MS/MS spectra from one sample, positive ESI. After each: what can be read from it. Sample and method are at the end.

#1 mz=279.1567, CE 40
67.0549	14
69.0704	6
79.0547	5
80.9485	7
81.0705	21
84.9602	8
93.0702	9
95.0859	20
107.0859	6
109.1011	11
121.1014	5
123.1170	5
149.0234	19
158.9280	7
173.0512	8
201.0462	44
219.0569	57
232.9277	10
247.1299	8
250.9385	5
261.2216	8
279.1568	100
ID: Tentative composition C14H24NaO4+. The call may need more than this one scan. The spectrum may be mixed. Eluted at 6.3 min.

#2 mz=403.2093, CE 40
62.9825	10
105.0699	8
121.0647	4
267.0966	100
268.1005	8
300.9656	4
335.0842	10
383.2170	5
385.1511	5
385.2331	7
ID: Tentative composition C21H32NaO6+. A better scan would help confirm this. The spectrum may be mixed. Eluted at 6.3 min.

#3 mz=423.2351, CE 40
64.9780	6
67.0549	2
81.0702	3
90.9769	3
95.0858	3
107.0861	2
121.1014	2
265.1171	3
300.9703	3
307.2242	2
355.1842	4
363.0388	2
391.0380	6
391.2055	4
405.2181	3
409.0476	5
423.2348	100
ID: Tentative composition C21H36NaO7+. Another ion of the same compound would help confirm this. The spectrum may be mixed. Eluted at 6.3 min.

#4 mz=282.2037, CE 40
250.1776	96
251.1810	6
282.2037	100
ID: Losses from the precursor: CH4O to 250.1776. Tentative formulas, best first: C14H29NNaO3+ (score 0.08, explains 69%). Eluted at 6.3 min.

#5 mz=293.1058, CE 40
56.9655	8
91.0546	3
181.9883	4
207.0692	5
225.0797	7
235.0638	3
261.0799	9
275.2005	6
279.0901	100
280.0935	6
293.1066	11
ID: Likely metal adduct ion. Estimated probability 0.56. Eluted at 6.3 min.

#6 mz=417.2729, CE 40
58.0658	1	C3H8N+
62.9824	1
64.9780	1
67.0548	1	C5H7+
70.0657	5	C4H8N+
81.0703	1	C6H9+
88.0759	1	C4H10NO+
93.0703	1	C7H9+
95.0857	1	C7H11+
105.0703	1	C8H9+
127.0839	1	C4H12N2NaO+
167.0707	1	C9H11O3+
214.7632	3
300.9543	1
334.2740	1
381.3140	1
399.2613	2	C22H36N2NaO3+ (H2O lost)
399.3233	5
400.3221	1
417.2722	100	C22H38N2NaO4+ precursor
ID: C22H38N2NaO4+; most likely C22H38N2O4 as [M+Na]+. No structure assigned. Another ion of the same compound would help confirm this. Estimated probability 0.78. Eluted at 6.3 min.

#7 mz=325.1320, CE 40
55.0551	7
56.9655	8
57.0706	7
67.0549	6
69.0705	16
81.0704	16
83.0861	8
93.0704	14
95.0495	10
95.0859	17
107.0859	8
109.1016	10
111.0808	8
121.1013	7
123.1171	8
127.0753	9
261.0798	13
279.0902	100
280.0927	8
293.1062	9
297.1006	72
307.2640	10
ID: Losses from the precursor: C2H4 to 297.1006, C2H6O to 279.0902. Tentative formulas, best first: C13H25O7S+ (score 0.57, explains 88%). The first would be C13H24O7S as [M+H]+. Assuming C13H25O7S+: fragments: 297.1006 C11H21O7S+, 293.1062 C12H21O6S+, 279.0902 C11H19O6S+, 261.0798 C11H17O5S+, 127.0753 C7H11O2+, 123.1171 C9H15+, 121.1013 C9H13+, 111.0808 C7H11O+, 109.1016 C8H13+, 107.0859 C8H11+, 95.0859 C7H11+, 95.0495 C6H7O+, 93.0704 C7H9+, 83.0861 C6H11+, 81.0704 C6H9+, 69.0705 C5H9+, 67.0549 C5H7+, 57.0706 C4H9+, 55.0551 C4H7+. The spectrum may be mixed. Eluted at 6.3 min.

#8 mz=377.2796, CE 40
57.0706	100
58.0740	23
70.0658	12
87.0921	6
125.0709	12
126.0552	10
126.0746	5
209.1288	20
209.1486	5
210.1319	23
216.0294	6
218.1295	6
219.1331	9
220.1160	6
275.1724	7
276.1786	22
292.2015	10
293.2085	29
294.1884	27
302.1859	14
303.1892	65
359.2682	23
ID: Tentative composition C22H37N2O3+. A better scan would help confirm this. The spectrum may be mixed. Eluted at 6.3 min.

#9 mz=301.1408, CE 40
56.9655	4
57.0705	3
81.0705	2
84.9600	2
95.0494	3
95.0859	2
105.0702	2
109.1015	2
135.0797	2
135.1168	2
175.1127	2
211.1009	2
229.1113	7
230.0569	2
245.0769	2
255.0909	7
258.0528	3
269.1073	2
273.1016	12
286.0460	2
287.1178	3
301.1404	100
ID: C16H22NaO4+; most likely C16H22O4 as [M+Na]+. No structure assigned. The spectrum may be mixed. Eluted at 6.4 min.

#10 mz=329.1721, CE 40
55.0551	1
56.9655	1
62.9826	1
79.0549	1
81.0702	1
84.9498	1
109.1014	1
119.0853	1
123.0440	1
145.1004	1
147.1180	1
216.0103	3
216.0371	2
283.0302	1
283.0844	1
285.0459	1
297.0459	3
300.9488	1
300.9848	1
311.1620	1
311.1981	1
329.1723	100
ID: Losses from the precursor: H2O to 311.1620. By mass alone: 147.1180 C11H15+, 119.0853 C9H11+, 109.1014 C8H13+, 81.0702 C6H9+, 79.0549 C6H7+, 55.0551 C4H7+. Eluted at 6.4 min.

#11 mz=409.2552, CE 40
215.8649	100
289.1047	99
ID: Tentative composition C21H38NaO6+. Another ion of the same compound would help confirm this. The spectrum may be mixed. Eluted at 6.4 min.

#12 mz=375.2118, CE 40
57.0705	100	C4H9+
125.0710	13
126.0550	12
191.1178	5
208.1446	7
209.1284	40
210.1123	5
218.1288	15
219.1129	8
260.1520	3
275.1753	25
292.2017	33
293.1856	32
302.1859	65	C17H27NaO3+•
358.2482	6
375.2107	27	C20H32NaO5+ precursor
ID: Tentative composition C20H32NaO5+. A better scan would help confirm this. Estimated probability 0.74. Eluted at 6.4 min.
Possible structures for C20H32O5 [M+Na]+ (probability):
PGI2, CCCCCC(O)C=CC1C(O)CC2OC(=CCCCC(=O)O)CC21, p=9%
Prostaglandin H2, CCCCCC(O)C=CC1C2CC(OO2)C1CC=CCCCC(=O)O, p=4%
something else, p=87%

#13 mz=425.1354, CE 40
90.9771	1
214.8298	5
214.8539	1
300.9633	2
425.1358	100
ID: The ion is C22H26KO6+. Another ion of the same compound would help confirm this. Eluted at 6.4 min.

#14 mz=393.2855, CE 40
57.0695	10	C4H9+
209.1284	6	C11H17N2O2+
275.1752	4
292.2017	4
293.1845	4
302.1860	7
376.2589	100	C21H34N3O3+ (NH3 lost)
377.2625	9
ID: Tentatively CC(C)(C)C(=O)Nc1cc(NC(=O)C(C)(C)C)cc(NC(=O)C(C)(C)C)c1 (C21H33N3O3, [M+NH4]+). Class: Benzene and substituted derivatives. Estimated probability 0.66. Eluted at 6.4 min.
Possible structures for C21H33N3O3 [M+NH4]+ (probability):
CC(C)(C)C(=O)Nc1cc(NC(=O)C(C)(C)C)cc(NC(=O)C(C)(C)C)c1, p=66%
N-[3,5-bis(2-methylbutanoylamino)phenyl]-2-methylbutanamide, CCC(C)C(=O)Nc1cc(NC(=O)C(C)CC)cc(NC(=O)C(C)CC)c1, p=5%
something else, p=29%

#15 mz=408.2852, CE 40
57.0706	16	C4H9+
209.1290	6	C11H17N2O2+
217.7869	8
275.1758	3
289.1042	35
292.2030	5	C16H26N3O2+
293.1868	5	C16H25N2O3+
302.1851	9
376.2592	100	C21H34N3O3+ (CH4O lost)
377.2632	4
394.1418	6
ID: Tentative composition C22H38N3O4+. Estimated probability 0.51. Eluted at 6.4 min.

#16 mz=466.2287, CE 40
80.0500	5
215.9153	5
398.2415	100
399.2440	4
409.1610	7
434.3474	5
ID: Tentative formulas, best first: C20H36NO11+ (score 0.68, explains 64%). The first would be C20H32O11 as [M+NH4]+. Eluted at 6.4 min.

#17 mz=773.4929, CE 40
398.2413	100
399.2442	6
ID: Likely CC(C)(C)C(=O)Nc1cc(NC(=O)C(C)(C)C)cc(NC(=O)C(C)(C)C)c1 (C21H33N3O3, [2M+Na]+). Another ion of the same compound would help confirm this. Estimated probability 0.70. Eluted at 6.4 min.

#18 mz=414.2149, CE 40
105.0701	1	C8H9+
118.0866	3	C5H12NO2+
300.9413	1
300.9825	1
349.1430	1	C20H24KNO2+•
382.2639	1
397.2557	1
398.1747	1
414.2145	100	C21H33KN3O3+ precursor
ID: Tentatively CC(C)(C)C(=O)Nc1cc(NC(=O)C(C)(C)C)cc(NC(=O)C(C)(C)C)c1 (C21H33N3O3, [M+K]+). Another ion of the same compound would help confirm this. Estimated probability 0.61. Eluted at 6.4 min.

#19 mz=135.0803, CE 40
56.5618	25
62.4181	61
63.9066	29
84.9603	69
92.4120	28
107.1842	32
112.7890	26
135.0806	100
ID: Tentative composition C9H11O+. A better scan would help confirm this. Some main peaks are unassigned, so the spectrum may be mixed. Eluted at 6.4 min.

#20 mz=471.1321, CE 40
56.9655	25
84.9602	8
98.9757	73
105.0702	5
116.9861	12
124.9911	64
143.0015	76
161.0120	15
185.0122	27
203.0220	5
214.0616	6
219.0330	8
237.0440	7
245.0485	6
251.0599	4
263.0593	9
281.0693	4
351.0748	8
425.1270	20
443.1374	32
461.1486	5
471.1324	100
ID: Losses from the precursor: CO to 443.1374, CH2O2 to 425.1270. By mass alone: 105.0702 C8H9+. Eluted at 6.4 min.

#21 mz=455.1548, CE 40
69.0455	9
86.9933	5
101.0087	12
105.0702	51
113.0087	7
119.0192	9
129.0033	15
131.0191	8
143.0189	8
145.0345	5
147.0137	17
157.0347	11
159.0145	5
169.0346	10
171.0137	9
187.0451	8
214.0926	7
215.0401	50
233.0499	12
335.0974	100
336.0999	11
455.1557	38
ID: By mass alone: 105.0702 C8H9+, 69.0455 C3H5N2+. Eluted at 6.4 min.

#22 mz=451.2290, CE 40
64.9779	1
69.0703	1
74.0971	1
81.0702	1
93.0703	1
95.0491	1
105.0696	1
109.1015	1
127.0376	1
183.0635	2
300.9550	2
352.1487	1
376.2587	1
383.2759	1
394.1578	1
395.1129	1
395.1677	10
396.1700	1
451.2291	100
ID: Losses from the precursor: C4H8 to 395.1677. By mass alone: 109.1015 C8H13+, 105.0696 C8H9+, 93.0703 C7H9+, 81.0702 C6H9+, 74.0971 C4H12N+, 69.0703 C5H9+. Tentative formulas, best first: C26H34F3OS+ (score 0.23, explains 69%). Eluted at 6.4 min.

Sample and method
Sample origin: Triticum aestivum
Mass spectrometer: Thermo Q Exactive HF-X Orbitrap
Extract: 80% methanol
Strain: Zhengmai 7698
Material: grain
Method: positive polarity, C18
Sample: chromatography: Reversed phase; Thermo Hypersil GOLD C18 (100 x 2.1mm, 1.9um); cultivar: ZM7698
Dataset: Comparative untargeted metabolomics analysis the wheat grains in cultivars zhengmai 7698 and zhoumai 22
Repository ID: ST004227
